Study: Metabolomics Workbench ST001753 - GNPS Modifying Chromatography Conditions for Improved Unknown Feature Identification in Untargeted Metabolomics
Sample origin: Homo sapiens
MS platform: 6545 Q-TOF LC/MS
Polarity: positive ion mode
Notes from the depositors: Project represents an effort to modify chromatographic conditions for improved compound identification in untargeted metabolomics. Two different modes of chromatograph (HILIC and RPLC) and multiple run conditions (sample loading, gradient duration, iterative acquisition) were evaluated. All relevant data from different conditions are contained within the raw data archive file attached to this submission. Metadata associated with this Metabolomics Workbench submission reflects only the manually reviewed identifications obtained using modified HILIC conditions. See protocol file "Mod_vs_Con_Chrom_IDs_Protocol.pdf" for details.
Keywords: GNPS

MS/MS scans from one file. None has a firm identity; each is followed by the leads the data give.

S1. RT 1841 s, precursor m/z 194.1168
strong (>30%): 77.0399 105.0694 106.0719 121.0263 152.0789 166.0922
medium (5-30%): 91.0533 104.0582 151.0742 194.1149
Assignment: Tentative composition C11H16NO2+. Some main peaks are unassigned, so the spectrum may be mixed.

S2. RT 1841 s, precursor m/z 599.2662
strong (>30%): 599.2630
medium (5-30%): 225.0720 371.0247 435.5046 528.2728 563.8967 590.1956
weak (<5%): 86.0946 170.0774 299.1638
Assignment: Unassigned.

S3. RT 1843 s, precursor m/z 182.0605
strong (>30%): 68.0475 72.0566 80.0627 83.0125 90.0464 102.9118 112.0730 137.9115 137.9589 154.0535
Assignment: Not annotated.

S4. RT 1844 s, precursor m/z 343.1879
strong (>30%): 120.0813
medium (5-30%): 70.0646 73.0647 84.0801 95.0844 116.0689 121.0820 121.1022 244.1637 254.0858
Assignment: Tentative composition C17H23N6O2+. This spectrum alone may not be enough to confirm it. Confidence 0.53.
Ranked candidates for C17H22N6O2 [M+H]+: NC(N)=NCCCC1NC(=O)C(Cc2c[nH]c3ccccc23)NC1=O, p=0.18; none of these, p=0.82
Peak assignments: 120.0813 = C8H10N+; 84.0801 = C5H10N+; 73.0647 = C4H9O+; 70.0646 = C4H8N+

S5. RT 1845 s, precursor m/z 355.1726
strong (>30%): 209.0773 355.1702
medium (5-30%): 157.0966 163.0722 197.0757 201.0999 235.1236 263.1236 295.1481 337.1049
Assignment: Not annotated.

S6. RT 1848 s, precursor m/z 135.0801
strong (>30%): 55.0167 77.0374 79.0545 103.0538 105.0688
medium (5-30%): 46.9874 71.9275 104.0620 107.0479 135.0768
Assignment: Likely formula C9H10O ([M+H]+, ion C9H11O+).

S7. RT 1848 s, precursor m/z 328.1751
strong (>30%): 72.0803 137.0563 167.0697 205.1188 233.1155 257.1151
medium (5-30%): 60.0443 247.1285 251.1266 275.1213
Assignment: Tentative composition C16H26NO6+.

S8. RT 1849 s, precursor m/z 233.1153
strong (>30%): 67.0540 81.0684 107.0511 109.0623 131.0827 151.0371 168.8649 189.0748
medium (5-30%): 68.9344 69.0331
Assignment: Fragments with one fitting formula: 67.0540 C5H7+.

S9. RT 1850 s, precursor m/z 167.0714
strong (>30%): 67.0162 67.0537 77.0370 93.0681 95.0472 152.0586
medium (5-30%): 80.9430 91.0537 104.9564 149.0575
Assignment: Fragments with one fitting formula: 91.0537 C7H7+, 67.0537 C5H7+.

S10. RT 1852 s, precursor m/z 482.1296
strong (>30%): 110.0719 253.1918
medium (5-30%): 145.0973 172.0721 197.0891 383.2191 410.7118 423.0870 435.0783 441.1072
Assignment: Unassigned.

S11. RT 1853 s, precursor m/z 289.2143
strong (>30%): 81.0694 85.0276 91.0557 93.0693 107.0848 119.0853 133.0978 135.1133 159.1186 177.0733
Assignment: Composition C19H29O2+; not identified further. Some main peaks are unassigned, so the spectrum may be mixed.

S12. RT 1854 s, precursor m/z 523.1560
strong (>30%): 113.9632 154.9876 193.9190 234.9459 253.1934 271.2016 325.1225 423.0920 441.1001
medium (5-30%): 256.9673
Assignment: Unknown.

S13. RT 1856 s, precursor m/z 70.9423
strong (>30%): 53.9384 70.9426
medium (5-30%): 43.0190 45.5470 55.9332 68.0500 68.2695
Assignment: Reads as inorganic or metal-containing ion. Confidence 0.80.

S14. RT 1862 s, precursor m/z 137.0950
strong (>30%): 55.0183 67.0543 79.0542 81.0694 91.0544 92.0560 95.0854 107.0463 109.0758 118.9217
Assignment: Tentative composition C9H13O+. Confidence 0.85.
Peak assignments: 95.0854 = C7H11+ (loss of C2H2O); 91.0544 = C7H7+ (loss of C2H6O); 81.0694 = C6H9+ (loss of C3H4O); 79.0542 = C6H7+ (loss of C3H6O); 67.0543 = C5H7+ (loss of C4H6O); 55.0183 = C3H3O+ (loss of C6H10)

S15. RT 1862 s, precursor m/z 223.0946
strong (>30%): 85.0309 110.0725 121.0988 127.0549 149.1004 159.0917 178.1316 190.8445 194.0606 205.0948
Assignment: Fragments with one fitting formula: 159.0917 C10H11N2+.
